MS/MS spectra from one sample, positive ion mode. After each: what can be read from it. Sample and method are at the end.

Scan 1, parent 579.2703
134.0354|1; 145.0286|8 "C9H5O2+"; 149.0579|2; 177.0547|68 "C10H9O3+"; 178.0604|5; 248.1317|2
265.1551|100 "C14H21N2O3+"; 266.1563|17
Ion formula probably C32H39N2O8+. Another ion of the same compound would help confirm this. Estimated probability 0.74. RT 90 s.

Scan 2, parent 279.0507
77.0425|7; 105.0343|100 "C7H5O+"; 105.0723|11; 107.0868|9; 113.0577|6; 114.0993|16
139.0414|6; 147.0453|15; 148.0468|8; 151.0704|12; 154.9561|5; 177.0549|9 "C10H9O3+"
179.9808|9; 277.1603|17
Ion formula probably C13H11O7+. A better scan would help confirm this. Estimated probability 0.80. RT 96 s.

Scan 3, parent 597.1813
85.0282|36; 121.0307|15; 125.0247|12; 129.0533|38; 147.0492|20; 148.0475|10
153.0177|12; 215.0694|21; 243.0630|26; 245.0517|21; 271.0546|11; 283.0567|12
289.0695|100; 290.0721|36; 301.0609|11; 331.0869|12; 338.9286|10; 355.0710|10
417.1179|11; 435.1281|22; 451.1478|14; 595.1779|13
Ion formula C27H33O15+; adduct and structure open. RT 106 s.

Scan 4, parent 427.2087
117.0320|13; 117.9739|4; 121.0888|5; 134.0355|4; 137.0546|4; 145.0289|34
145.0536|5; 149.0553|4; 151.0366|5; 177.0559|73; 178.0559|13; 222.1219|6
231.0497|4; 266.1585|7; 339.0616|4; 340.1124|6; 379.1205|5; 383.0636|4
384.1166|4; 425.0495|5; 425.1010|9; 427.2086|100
Ion formula C20H31N2O8+; adduct and structure open. A better scan would help confirm this. RT 76 s.

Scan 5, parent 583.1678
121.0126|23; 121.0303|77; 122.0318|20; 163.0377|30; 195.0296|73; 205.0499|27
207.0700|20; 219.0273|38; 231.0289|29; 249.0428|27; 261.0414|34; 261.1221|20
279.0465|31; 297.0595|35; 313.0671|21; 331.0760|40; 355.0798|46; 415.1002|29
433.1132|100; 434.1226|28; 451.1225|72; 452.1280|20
Ion formula C26H31O15+; adduct and structure open. RT 107 s.

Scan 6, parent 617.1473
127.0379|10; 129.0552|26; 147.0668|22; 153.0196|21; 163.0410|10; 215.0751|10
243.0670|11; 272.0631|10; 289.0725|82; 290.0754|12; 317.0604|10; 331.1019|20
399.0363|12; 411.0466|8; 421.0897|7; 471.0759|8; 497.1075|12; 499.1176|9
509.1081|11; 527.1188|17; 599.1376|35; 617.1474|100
Ion formula probably C27H30NaO15+. A better scan would help confirm this. RT 110 s.

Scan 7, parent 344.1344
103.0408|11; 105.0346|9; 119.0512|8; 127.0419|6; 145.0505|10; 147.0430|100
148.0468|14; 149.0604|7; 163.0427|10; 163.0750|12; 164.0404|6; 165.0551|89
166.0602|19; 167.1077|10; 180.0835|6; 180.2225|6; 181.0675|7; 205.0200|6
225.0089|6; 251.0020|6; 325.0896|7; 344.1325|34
Ion formula C15H22NO8+; adduct and structure open. A better scan would help confirm this. RT 92 s.

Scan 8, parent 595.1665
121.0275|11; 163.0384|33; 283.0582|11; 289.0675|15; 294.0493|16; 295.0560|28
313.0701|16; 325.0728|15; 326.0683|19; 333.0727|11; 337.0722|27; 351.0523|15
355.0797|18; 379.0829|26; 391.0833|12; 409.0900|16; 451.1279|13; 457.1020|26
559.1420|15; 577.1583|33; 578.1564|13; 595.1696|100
Ion formula C27H31O15+; adduct and structure open. A better scan would help confirm this. RT 112 s.

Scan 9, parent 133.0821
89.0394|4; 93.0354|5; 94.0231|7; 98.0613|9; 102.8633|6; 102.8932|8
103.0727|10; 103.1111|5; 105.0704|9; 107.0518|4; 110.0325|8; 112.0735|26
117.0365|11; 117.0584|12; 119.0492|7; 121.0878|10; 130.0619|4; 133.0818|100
Not annotated. RT 90 s.

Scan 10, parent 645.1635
105.0173|2; 105.0345|14 "C7H5O+"; 123.0428|2; 145.0506|3; 205.0333|2; 223.0135|2
245.0994|4 "C9H18NaO6+"; 249.0625|2; 279.0506|6 "C13H11O7+"; 280.0631|3; 287.1100|4; 297.0615|14 "C13H13O8+"
298.0708|2; 321.0960|3; 328.1416|3; 331.1003|100 "C12H20NaO9+"; 332.1015|18; 333.1042|6
337.1024|17; 338.1063|3; 488.0987|4; 517.3685|3
Ion formula probably C25H34NaO18+. A better scan would help confirm this. Estimated probability 0.69. RT 83 s.

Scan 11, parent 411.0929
121.0294|8 "C7H5O2+"; 127.0395|9 "C6H7O3+"; 139.0383|12 "C7H7O3+"; 145.0302|6; 145.0469|7; 146.0587|5
159.0321|8; 163.0394|100 "C9H7O3+"; 164.0428|6; 177.0544|4 "C10H9O3+"; 193.1792|6; 219.0309|5
231.0473|5; 237.0275|5; 270.0515|5; 347.0564|7; 365.0564|12; 391.0986|18
392.1115|4; 409.0859|5; 409.1184|10; 411.0883|10 "precursor"
C18H19O11+; most likely C18H20O12 as [M+H-H2O]+. No structure assigned. A better scan would help confirm this. Estimated probability 0.90. RT 117 s.
Chance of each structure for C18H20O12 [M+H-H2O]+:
  O=C(O)CC(=O)OCC1OC(OC(=O)C=Cc2ccc(O)c(O)c2)C(O)C(O)C1O (in silico) 15%
  O=C(O)CC(=O)OCC1OC(O)C(O)C(OC(=O)C=Cc2ccc(O)c(O)c2)C1O (in silico) 3%
  other 82%

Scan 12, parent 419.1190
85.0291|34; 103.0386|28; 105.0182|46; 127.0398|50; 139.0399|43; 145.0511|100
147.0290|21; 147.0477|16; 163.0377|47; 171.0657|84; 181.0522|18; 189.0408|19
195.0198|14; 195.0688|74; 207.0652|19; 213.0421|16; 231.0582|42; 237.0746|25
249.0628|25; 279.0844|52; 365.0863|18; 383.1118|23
Ion formula probably C17H23O12+. A better scan would help confirm this. RT 84 s.

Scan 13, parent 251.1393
89.1027|13; 90.1093|4; 127.1251|5; 135.0442|9 "C8H7O2+"; 137.0605|8 "C8H9O2+"; 145.0292|25
148.9747|10; 163.0392|100 "C9H7O3+ caffeoyl acylium"; 164.0430|6; 164.8712|6; 165.0460|5; 170.0988|5
175.1165|5; 175.9280|4; 176.0354|5; 187.0487|9; 201.0086|9; 233.0130|4
234.1143|10; 251.1403|48 "precursor"
Likely Caffeoyl putrescin, NCCCCNC(=O)C=Cc1ccc(O)c(O)c1 (C13H18N2O3, [M+H]+). Estimated probability 0.77. RT 74 s.
Chance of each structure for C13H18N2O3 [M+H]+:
  Caffeoyl putrescin, NCCCCNC(=O)C=Cc1ccc(O)c(O)c1 77%
  COc1cc(C=CC(=O)NCCCN)ccc1O 4%
  other 19%

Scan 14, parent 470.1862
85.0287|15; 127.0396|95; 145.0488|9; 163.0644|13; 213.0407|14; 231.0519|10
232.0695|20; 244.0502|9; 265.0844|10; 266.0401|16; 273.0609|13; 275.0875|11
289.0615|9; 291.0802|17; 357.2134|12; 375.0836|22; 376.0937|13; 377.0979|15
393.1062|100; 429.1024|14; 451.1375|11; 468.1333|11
Fragments with one fitting formula: 127.0396 C6H7O3+, 85.0287 C4H5O2+. RT 109 s.

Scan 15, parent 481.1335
137.0640|14; 149.0244|14 "C8H5O3+"; 153.0187|21 "C7H5O4+"; 154.0203|9; 165.0599|8; 167.0327|7
179.0721|4; 195.0241|8; 197.0508|4; 241.0489|5 "C14H9O4+"; 245.0828|31; 246.1177|5
272.2617|5; 273.0746|60; 286.2021|5; 299.6754|6; 301.0769|11 "C9H17O11+"; 319.0401|6
319.0814|100 "C16H15O7+"; 320.0831|8; 438.1328|5; 478.1712|7
C22H25O12+; most likely C22H24O12 as [M+H]+. No structure assigned. A better scan would help confirm this. Estimated probability 0.81. RT 116 s.

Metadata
Species: Citrus sinensis
Instrument: maXis 4G
Preparation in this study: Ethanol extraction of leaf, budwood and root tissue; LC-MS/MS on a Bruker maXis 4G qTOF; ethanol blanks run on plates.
This injection: genotype: rootstock 897 (Cleo x Flying Dragon Trifoliate); strain: Ruby Red scion; extract: ethanol; material: Budwood; disease rating: 2; health: Survivor; setting: orchard grove
Project: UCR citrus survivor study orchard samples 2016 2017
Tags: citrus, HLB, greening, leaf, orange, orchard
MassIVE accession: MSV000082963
